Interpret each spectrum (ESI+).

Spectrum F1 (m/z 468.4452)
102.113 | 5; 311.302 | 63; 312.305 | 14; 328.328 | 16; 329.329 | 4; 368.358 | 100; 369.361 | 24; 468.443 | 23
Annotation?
Tentative composition C29H58NO3+. A better scan would help confirm this. tR 8.8 min.

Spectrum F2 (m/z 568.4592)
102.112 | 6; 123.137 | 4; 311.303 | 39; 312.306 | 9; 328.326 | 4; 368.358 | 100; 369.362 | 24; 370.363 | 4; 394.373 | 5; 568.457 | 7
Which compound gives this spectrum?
Ion C33H62NO6+, likely [M+H]+ of C33H61NO6; structure open. A better scan would help confirm this. Confidence 0.75. tR 8.9 min.
Candidates for C33H61NO6 [M+H]+, with the chance of each: CCCCCCCCCCCCCCCCCC(=O)OCCN1C(C)(C)CC(OC(=O)CCC(=O)O)CC1(C)C (in silico): 0.15; other: 0.85
Peaks: 368.358 C23H46NO2+; 394.373 C25H48NO2+; 568.457 precursor

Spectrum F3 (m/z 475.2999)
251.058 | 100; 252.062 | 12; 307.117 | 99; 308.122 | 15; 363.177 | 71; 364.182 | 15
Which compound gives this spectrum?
Composition C28H44O4P+; not identified further. A better scan would help confirm this. Some main peaks are unassigned, so the spectrum may be mixed. tR 8.9 min.

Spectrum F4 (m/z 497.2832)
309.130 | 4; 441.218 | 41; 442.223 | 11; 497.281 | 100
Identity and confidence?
Tentatively bis(2,4-ditert-butylphenyl) hydrogen phosphate, CC(C)(C)c1ccc(OP(=O)(O)Oc2ccc(C(C)(C)C)cc2C(C)(C)C)c(C(C)(C)C)c1 (C28H43O4P, [M+Na]+). Likely class: Organic phosphoric acids and derivatives. Another ion of the same compound would help confirm this. Confidence 0.50. tR 8.9 min.
Peaks: 309.130 C16H22O4P+; 441.218 C24H35NaO4P+; 497.281 precursor

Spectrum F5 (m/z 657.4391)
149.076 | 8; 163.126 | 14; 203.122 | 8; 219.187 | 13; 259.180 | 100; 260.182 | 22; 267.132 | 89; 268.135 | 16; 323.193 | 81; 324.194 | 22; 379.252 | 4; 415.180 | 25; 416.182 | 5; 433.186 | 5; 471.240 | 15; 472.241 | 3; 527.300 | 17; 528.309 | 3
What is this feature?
Tentative composition C39H61O8+. A better scan would help confirm this. Some main peaks are unassigned, so the spectrum may be mixed. tR 9.0 min.

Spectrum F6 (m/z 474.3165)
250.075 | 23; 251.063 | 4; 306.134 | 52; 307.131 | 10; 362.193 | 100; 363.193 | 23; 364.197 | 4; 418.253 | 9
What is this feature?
Tentative composition C28H45NO3P+. A better scan would help confirm this. Confidence 0.69. tR 9.6 min.
Candidates for C28H44NO3P [M+H]+, with the chance of each: CC(C)(C)c1ccc(OP(N)(=O)Oc2ccc(C(C)(C)C)cc2C(C)(C)C)c(C(C)(C)C)c1 (in silico): 0.11; other: 0.89
Peaks: 362.193 C20H29NO3P+; 418.253 C24H37NO3P+

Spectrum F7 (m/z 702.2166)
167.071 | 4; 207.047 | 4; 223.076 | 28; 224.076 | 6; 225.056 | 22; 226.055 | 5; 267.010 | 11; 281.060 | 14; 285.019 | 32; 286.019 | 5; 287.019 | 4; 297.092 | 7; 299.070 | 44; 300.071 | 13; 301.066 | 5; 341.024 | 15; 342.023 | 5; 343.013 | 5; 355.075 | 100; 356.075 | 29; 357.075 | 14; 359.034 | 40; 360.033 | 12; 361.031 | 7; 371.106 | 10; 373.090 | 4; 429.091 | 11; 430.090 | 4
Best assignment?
Likely siloxane background ion. A better scan would help confirm this. Confidence 0.93. tR 10.8 min.

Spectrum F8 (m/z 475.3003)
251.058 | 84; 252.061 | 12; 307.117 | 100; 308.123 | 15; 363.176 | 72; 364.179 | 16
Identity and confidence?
Composition C28H44O4P+; not identified further. A better scan would help confirm this. Some main peaks are unassigned, so the spectrum may be mixed. tR 11.2 min.

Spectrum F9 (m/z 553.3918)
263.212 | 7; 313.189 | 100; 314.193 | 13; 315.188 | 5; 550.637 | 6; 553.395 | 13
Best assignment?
Tentative composition C30H58NaO5S+. A better scan would help confirm this. Some main peaks are unassigned, so the spectrum may be mixed. tR 11.5 min.

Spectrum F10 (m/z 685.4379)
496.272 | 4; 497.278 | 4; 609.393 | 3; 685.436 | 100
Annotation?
Likely Tris(2,4-di-tert-butylphenyl)phosphate, CC(C)(C)c1ccc(OP(=O)(Oc2ccc(C(C)(C)C)cc2C(C)(C)C)Oc2ccc(C(C)(C)C)cc2C(C)(C)C)c(C(C)(C)C)c1 (C42H63O4P, [M+Na]+). Another ion of the same compound would help confirm this. Confidence 0.73. tR 12.4 min.
Peaks: 497.278 C28H43NaO4P+; 685.436 precursor

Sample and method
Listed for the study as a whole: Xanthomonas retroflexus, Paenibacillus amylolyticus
Instrument: microTOF LC
Preparation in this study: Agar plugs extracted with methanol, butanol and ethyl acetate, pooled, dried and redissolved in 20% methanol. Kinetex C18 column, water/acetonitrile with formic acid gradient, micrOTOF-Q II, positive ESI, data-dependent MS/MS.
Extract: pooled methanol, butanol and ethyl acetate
Time: 24 h
Medium: 50% tryptic soy agar
Project: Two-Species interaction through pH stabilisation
Tags: Metabolomics, Bacteria
